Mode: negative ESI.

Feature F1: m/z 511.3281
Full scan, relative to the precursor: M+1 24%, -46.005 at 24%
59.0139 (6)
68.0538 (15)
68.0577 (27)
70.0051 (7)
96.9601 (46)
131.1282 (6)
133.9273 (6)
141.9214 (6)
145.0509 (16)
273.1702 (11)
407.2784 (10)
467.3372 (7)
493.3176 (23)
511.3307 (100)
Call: Losses from the precursor: H2O to 493.3176, CO2 to 467.3372. No confident formula. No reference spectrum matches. RT = 11.3 min CE 30.

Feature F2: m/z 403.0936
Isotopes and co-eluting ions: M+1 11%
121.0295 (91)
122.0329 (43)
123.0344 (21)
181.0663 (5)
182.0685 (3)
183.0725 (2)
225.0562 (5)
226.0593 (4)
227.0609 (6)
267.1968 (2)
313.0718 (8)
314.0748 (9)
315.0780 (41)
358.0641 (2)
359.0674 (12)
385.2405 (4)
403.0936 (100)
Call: Tentative formulas, best first: C14H19N4O8S-, score 0.42. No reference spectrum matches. RT = 11.3 min CE 30.

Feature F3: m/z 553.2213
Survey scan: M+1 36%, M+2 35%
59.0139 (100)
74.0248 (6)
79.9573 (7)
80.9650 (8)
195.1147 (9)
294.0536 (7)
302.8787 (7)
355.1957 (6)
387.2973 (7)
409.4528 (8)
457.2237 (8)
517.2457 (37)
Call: Likely formula C28H38O9 ([M+Cl]-, ion C28H38ClO9-). This ion alone may not settle the call. RT = 11.4 min CE 30.
Fragment ions: 59.0139: C2H3O2-; 195.1147: C9H20ClO2-; 355.1957: C15H31O9-; 457.2237: C26H33O7- (C2H5ClO2 lost); 517.2457: C28H37O9- (HCl lost)

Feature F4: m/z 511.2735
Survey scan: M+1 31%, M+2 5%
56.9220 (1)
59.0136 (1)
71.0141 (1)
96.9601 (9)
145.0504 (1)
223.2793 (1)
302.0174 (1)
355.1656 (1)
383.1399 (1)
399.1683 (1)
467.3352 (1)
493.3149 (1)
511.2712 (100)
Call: Tentative formulas, best first: C27H43O7S-, score 0.30. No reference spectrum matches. RT = 11.4 min CE 30.

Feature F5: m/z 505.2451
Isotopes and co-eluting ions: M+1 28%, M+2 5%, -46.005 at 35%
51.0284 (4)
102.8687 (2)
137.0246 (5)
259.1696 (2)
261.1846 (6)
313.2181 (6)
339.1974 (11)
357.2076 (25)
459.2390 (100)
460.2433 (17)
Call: Tentative composition C27H37O9-. RT = 11.4 min CE 30.
Fragment ions: 137.0246: C7H5O3-; 261.1846: C17H25O2-; 313.2181: C21H29O2-; 339.1974: C22H27O3-; 357.2076: C22H29O4-; 459.2390: C26H35O7- (CH2O2 lost)

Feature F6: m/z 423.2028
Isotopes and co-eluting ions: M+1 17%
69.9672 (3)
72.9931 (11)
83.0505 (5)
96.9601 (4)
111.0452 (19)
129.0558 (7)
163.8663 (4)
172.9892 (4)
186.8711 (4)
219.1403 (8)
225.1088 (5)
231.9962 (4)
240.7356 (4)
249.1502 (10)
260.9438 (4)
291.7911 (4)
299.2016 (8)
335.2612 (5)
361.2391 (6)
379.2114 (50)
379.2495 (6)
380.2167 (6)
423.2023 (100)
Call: Tentative composition C22H31O8-. RT = 11.4 min CE 30.
Fragment ions: 72.9931: C2HO3-; 83.0505: C5H7O-; 111.0452: C6H7O2-; 129.0558: C6H9O3-; 249.1502: C15H21O3-; 299.2016: C20H27O2-; 379.2114: C21H31O6- (CO2 lost); 423.2023: C22H31O8- precursor

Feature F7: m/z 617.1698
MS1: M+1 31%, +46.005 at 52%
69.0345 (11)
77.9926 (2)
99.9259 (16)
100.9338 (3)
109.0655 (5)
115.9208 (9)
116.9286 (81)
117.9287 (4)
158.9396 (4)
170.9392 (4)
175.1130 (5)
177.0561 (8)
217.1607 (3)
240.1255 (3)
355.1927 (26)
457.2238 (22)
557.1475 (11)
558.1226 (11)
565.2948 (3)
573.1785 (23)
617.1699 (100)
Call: Losses from the precursor: CO2 to 573.1785, C2H4O2 to 557.1475. No confident formula. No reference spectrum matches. RT = 11.4 min CE 30.

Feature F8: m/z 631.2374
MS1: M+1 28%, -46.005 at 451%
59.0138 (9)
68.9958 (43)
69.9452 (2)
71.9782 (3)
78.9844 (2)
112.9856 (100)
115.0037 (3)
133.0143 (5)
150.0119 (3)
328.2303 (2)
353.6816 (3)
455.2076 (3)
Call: Tentative composition C30H38F3O11-. This ion alone may not settle the call. RT = 11.4 min CE 30.
Fragment ions: 59.0138: C2H3O2-; 68.9958: CF3-; 112.9856: C2F3O2-; 133.0143: C4H5O5-

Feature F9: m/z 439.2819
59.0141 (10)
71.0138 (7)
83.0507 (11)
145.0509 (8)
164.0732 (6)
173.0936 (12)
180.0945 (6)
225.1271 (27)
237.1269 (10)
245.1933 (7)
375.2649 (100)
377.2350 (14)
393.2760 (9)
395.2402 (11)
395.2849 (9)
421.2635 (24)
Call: Losses from the precursor: CH2O2 + H2O to 375.2649. No confident formula. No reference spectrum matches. The spectrum may be mixed. RT = 11.4 min CE 30.

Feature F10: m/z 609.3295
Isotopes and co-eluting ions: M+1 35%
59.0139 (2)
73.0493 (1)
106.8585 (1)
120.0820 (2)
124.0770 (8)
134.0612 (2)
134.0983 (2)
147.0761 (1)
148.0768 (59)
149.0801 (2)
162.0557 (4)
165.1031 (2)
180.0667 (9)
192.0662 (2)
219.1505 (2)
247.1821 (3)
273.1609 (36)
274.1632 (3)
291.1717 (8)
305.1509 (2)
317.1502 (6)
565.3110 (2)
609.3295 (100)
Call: Tentative formulas, best first: C33H45N4O7-, score 0.12. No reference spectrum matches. RT = 11.4 min CE 30.

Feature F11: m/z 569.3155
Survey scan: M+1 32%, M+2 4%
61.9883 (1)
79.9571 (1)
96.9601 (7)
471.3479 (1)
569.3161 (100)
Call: Tentative composition C30H47O10-. The selected precursor is its M+2 isotope peak. RT = 11.4 min CE 30.

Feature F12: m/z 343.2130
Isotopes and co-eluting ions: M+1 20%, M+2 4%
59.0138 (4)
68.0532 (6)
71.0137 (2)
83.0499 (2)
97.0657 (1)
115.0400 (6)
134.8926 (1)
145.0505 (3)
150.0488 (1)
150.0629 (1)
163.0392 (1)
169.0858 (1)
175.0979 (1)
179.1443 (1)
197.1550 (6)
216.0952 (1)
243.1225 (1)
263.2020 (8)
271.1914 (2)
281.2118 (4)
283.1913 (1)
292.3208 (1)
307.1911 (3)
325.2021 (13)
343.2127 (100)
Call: Tentatively the lipid FA 18:2;O4 (C18H32O6, [M-H]-). RT = 11.4 min CE 30.
Fragment ions: 59.0138: C2H3O2-; 71.0137: C3H3O2-; 83.0499: C5H7O-; 97.0657: C6H9O-; 115.0400: C5H7O3-; 145.0505: C6H9O4-; 163.0392: C9H7O3-; 175.0979: C8H15O4-; 179.1443: C12H19O-; 197.1550: C12H21O2-; 263.2020: C17H27O2- (CH4O4 lost); 271.1914: C15H27O4- (C3H4O2 lost); 281.2118: C17H29O3- (CH2O3 lost); 283.1913: C16H27O4- (C2H4O2 lost); 307.1911: C18H27O4- (2 H2O lost); 325.2021: C18H29O5- (H2O lost); 343.2127: C18H31O6- precursor

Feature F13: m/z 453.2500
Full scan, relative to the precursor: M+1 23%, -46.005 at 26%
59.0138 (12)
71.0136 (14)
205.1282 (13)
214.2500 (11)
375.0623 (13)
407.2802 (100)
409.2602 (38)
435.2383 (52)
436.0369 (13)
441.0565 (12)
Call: Losses from the precursor: H2O to 435.2383, CO2 to 409.2602. No confident formula. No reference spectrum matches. RT = 11.4 min CE 30.

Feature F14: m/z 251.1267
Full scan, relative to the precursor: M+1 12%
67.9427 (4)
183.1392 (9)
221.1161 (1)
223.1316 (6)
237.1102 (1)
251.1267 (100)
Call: Likely formula C12H22O4 ([M+Na-2H]-, ion C12H20NaO4-). This ion alone may not settle the call. RT = 11.5 min CE 30.
Fragment ions: 183.1392: C11H19O2- (CHNaO2 lost); 221.1161: C11H18NaO3- (CH2O lost); 223.1316: C11H20NaO3- (CO lost); 237.1102: C11H18NaO4- (CH2 lost); 251.1267: C12H20NaO4- precursor

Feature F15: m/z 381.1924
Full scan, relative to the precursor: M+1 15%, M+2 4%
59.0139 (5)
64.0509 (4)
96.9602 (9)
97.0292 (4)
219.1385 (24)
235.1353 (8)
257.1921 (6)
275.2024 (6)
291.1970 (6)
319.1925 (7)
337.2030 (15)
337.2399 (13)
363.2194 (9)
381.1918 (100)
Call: Losses from the precursor: CO2 to 337.2030, C6H10O4 to 235.1353, C6H10O5 to 219.1385. No confident formula. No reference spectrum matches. RT = 11.5 min CE 30.

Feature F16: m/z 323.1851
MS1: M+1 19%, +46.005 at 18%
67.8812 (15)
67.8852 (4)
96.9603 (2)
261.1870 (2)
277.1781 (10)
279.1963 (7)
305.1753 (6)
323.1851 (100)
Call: Tentative composition C16H28NaO5-. This ion alone may not settle the call. RT = 11.5 min CE 30.

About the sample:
Mass spectrometer: Thermo Scientific Q Exactive Plus
